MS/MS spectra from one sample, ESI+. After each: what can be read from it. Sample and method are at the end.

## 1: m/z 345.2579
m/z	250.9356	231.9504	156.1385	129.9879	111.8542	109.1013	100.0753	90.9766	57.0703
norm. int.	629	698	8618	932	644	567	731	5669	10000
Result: Fragments with one fitting formula: 156.1385 C9H18NO+, 109.1013 C8H13+, 57.0703 C4H9+. Retention 7.7 min.

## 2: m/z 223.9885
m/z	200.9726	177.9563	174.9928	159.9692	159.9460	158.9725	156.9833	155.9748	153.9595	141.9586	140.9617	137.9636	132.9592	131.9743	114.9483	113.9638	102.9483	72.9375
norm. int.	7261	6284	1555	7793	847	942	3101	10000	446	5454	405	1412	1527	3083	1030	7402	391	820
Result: Reads as inorganic or metal-containing ion. Retention 7.7 min.

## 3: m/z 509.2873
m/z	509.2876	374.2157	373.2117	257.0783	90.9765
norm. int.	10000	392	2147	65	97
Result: Ion formula C29H42NaO6+; adduct and structure open. This ion alone may not settle the call. Retention 7.7 min.

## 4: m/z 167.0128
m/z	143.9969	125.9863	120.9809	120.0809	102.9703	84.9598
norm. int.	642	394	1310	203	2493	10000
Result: Reads as inorganic or metal-containing ion. Retention 7.5 min.

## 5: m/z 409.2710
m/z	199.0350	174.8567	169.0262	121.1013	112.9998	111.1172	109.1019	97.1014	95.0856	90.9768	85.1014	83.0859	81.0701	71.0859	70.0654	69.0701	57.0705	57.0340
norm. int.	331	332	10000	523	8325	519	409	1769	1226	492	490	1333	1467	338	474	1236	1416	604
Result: Likely formula C20H41O6P ([M+H]+, ion C20H42O6P+). Retention 7.4 min.
Peak assignments: 57.0340 C3H5O+; 57.0705 C4H9+; 69.0701 C5H9+; 81.0701 C6H9+; 83.0859 C6H11+; 85.1014 C6H13+; 95.0856 C7H11+; 97.1014 C7H13+; 109.1019 C8H13+; 111.1172 C8H15+; 112.9998 CH6O4P+; 121.1013 C9H13+; 169.0262 C4H10O5P+
Ranked candidates for C20H41O6P [M+H]+: CCCCCCCCCCCCCCCC1OCC(COP(=O)(O)OC)O1 (in silico) 19%; not listed 81%

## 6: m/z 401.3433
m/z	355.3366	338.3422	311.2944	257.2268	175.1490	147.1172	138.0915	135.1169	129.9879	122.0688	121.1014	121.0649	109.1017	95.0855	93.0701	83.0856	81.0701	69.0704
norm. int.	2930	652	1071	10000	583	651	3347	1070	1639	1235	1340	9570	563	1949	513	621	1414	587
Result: Best ion formula, uncertain: C27H45O2+. This scan alone may not settle the call. Retention 7.6 min.
Peak assignments: 69.0704 C5H9+; 81.0701 C6H9+; 83.0856 C6H11+; 93.0701 C7H9+; 95.0855 C7H11+; 109.1017 C8H13+; 121.0649 C8H9O+; 121.1014 C9H13+; 135.1169 C10H15+; 147.1172 C11H15+; 175.1490 C13H19+; 257.2268 C19H29+; 311.2944 C20H39O2+ (loss of C7H6); 355.3366 C26H43+ (loss of CH2O2)
Ranked candidates for C27H44O2 [M+H]+: CC(C=O)CCC1OC2CC3C4CCC5CCCCC5(C)C4CCC3(C)C2C1C 11%; Sapogenins, CC1CCC2(OC1)OC1CC3C4CCC5CCCCC5(C)C4CCC3(C)C1C2C 9%; CC(C)CCCC1C(=O)OC2CC3C4CCC5CCCCC5(C)C4CCC3(C)C21 (in silico) 3%; not listed 77%

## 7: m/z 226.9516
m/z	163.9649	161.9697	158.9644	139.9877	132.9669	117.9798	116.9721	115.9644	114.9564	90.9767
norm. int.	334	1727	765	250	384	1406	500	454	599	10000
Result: Reads as inorganic or metal-containing ion. Retention 7.6 min.

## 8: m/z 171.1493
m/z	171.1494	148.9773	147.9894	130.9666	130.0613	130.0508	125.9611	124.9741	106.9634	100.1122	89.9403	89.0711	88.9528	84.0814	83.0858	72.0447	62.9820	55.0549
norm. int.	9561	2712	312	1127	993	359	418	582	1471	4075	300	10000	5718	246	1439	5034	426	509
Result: Likely formula C9H18N2O ([M+H]+, ion C9H19N2O+). Retention 7.4 min.
Peak assignments: 55.0549 C4H7+; 72.0447 C3H6NO+ (loss of C6H13N); 83.0858 C6H11+ (loss of C3H8N2O); 89.0711 C3H9N2O+ (loss of C6H10); 100.1122 C6H14N+ (loss of C3H5NO); 171.1494 precursor
Ranked candidates for C9H18N2O [M+H]+: 3-Cyclohexyl-1,1-dimethylurea, CN(C)C(=O)NC1CCCCC1 32%; 1-Cyclohexyl-3-ethylurea, CCNC(=O)NC1CCCCC1 4%; not listed 64%

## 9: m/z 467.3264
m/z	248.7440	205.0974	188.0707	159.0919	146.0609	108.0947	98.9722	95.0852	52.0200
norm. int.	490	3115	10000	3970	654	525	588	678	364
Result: Tentatively the lipid FA 18:2 amide of tryptophan (C29H42N2O3, [M+H]+). Retention 7.6 min.
Peak assignments: 95.0852 C7H11+; 146.0609 C9H8NO+; 159.0919 C10H11N2+; 188.0707 C11H10NO2+; 205.0974 C11H13N2O2+

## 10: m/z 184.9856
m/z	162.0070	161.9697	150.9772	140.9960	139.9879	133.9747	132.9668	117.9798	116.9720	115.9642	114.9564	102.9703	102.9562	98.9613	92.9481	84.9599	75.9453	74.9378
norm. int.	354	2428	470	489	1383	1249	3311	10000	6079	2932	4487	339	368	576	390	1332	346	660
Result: Reads as inorganic or metal-containing ion. Retention 7.6 min.

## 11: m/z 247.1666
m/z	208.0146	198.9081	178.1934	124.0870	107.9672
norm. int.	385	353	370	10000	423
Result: Best ion formula, uncertain: C12H19N6+. Retention 7.6 min.
Peak assignments: 124.0870 C6H10N3+

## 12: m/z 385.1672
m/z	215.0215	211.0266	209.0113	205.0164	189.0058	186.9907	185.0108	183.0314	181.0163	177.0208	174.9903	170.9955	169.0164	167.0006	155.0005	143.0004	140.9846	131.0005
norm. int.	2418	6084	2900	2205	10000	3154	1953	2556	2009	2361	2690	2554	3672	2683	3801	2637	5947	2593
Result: Probably not a sample metabolite as such: nickel adduct ion, NiC14H35N2O4S+. Retention 7.7 min.

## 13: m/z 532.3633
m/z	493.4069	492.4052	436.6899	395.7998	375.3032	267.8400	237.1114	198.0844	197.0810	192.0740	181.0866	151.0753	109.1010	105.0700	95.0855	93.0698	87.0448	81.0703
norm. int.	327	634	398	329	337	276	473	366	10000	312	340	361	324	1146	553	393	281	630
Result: Likely formula C31H46O6 ([M+NH4]+, ion C31H50NO6+). Retention 7.7 min.
Peak assignments: 81.0703 C6H9+; 95.0855 C7H11+; 105.0700 C8H9+; 197.0810 C10H13O4+; 237.1114 C13H17O4+

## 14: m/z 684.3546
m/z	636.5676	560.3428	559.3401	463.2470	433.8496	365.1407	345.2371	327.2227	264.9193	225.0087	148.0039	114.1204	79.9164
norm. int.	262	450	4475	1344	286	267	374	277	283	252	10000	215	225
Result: Best ion formula, uncertain: C36H55NNaO8S+. This ion alone may not settle the call. Retention 7.3 min.
Peak assignments: 463.2470 C27H36NaO5+; 559.3401 C34H48NaO5+

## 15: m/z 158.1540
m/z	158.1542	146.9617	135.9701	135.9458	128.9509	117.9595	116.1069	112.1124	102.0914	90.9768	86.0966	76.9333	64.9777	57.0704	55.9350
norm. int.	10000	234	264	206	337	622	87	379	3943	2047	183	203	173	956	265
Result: Likely formula C9H19NO ([M+H]+, ion C9H20NO+). Retention 7.5 min.
Peak assignments: 57.0704 C4H9+; 86.0966 C5H12N+ (loss of C4H8O); 102.0914 C5H12NO+ (loss of C4H8); 112.1124 C7H14N+ (loss of C2H6O); 158.1542 precursor

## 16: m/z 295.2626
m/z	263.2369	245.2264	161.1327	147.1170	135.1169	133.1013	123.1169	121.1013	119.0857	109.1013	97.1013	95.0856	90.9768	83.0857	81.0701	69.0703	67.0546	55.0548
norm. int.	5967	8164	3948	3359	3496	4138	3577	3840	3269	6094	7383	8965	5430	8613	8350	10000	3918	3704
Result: Tentatively the lipid FA 18:1;O methyl ester (C19H36O3, [M+H-H2O]+). Retention 7.5 min.
Peak assignments: 55.0548 C4H7+; 67.0546 C5H7+; 69.0703 C5H9+; 81.0701 C6H9+; 83.0857 C6H11+; 95.0856 C7H11+; 97.1013 C7H13+; 109.1013 C8H13+; 119.0857 C9H11+; 121.1013 C9H13+; 123.1169 C9H15+; 133.1013 C10H13+; 135.1169 C10H15+; 147.1170 C11H15+; 161.1327 C12H17+; 245.2264 C18H29+ (loss of CH6O2); 263.2369 C18H31O+ (loss of CH4O)

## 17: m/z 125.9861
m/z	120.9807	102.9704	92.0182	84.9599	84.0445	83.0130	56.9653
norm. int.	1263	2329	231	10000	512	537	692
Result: Probably not a sample metabolite as such: calcium adduct ion, CaC3H4NO2+. Retention 7.4 min.

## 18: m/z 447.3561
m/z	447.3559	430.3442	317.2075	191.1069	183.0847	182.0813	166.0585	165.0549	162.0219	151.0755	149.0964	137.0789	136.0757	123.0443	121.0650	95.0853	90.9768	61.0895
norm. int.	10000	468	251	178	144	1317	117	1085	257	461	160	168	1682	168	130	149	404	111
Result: Fragments with one fitting formula: 149.0964 C10H13O+, 136.0757 C8H10NO+, 123.0443 C7H7O2+, 121.0650 C8H9O+, 95.0853 C7H11+. Retention 7.5 min.

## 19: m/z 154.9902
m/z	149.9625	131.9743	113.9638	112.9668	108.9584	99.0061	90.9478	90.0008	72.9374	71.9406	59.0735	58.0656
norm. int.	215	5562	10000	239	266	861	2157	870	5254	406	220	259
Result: Reads as inorganic or metal-containing ion. Retention 7.5 min.

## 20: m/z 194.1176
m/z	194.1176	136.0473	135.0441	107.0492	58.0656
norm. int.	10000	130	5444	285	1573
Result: Tentatively (4-carboxyphenyl)methyl-trimethylazanium, C[N+](C)(C)Cc1ccc(C(=O)O)cc1 (C11H16NO2, [M]+). Retention 7.4 min.
Peak assignments: 58.0656 C3H8N+; 107.0492 C7H7O+ (loss of C4H9NO); 135.0441 C8H7O2+ (loss of C3H9N); 194.1176 precursor
Ranked candidates for C11H16NO2 [M]+: (4-carboxyphenyl)methyl-trimethylazanium, C[N+](C)(C)Cc1ccc(C(=O)O)cc1 58%; (3-carboxyphenyl)methyl-trimethylazanium, C[N+](C)(C)Cc1cccc(C(=O)O)c1 6%; not listed 36%

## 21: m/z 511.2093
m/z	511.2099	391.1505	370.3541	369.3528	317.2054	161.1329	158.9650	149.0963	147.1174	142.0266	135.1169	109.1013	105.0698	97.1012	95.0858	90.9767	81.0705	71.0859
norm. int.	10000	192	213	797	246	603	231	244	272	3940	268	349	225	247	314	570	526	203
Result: Best ion formula, uncertain: C30H32NaO6+. This scan alone may not settle the call. Retention 7.4 min.
Peak assignments: 71.0859 C5H11+; 81.0705 C6H9+; 95.0858 C7H11+; 97.1012 C7H13+; 105.0698 C8H9+; 109.1013 C8H13+; 135.1169 C10H15+; 142.0266 C6H6O4+•; 147.1174 C11H15+; 149.0963 C10H13O+; 161.1329 C12H17+; 391.1505 C22H24NaO5+; 511.2099 precursor

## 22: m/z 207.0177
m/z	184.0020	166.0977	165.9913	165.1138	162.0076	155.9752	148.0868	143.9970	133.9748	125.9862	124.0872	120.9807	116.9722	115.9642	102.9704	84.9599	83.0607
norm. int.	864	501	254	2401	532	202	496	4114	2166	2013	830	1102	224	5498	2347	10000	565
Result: Reads as inorganic or metal-containing ion. Retention 7.6 min.

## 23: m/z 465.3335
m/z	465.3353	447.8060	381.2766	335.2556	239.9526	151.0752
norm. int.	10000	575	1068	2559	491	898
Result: Likely formula C29H46O3 ([M+Na]+, ion C29H46NaO3+). Retention 7.6 min.
Peak assignments: 151.0752 C9H11O2+; 335.2556 C19H36NaO3+; 381.2766 C24H38NaO2+ (loss of C5H8O); 465.3353 precursor

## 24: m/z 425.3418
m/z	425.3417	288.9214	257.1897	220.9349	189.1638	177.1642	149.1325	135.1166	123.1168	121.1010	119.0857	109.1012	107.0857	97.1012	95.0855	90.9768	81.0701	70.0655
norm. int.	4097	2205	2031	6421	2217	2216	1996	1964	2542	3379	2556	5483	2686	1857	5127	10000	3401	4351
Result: Fragments with one fitting formula: 149.1325 C11H17+, 135.1166 C10H15+, 123.1168 C9H15+, 121.1010 C9H13+, 119.0857 C9H11+, 109.1012 C8H13+, 107.0857 C8H11+, 97.1012 C7H13+, 95.0855 C7H11+, 81.0701 C6H9+, 70.0655 C4H8N+. Retention 7.4 min.

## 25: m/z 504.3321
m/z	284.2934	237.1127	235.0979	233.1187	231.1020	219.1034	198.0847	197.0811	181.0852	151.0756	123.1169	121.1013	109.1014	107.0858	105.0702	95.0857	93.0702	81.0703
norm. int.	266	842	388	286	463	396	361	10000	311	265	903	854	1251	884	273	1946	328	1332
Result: Likely formula C29H42O6 ([M+NH4]+, ion C29H46NO6+). Retention 7.7 min.
Peak assignments: 81.0703 C6H9+; 95.0857 C7H11+; 107.0858 C8H11+; 109.1014 C8H13+; 121.1013 C9H13+; 123.1169 C9H15+; 197.0811 C10H13O4+; 231.1020 C14H15O3+; 237.1127 C13H17O4+
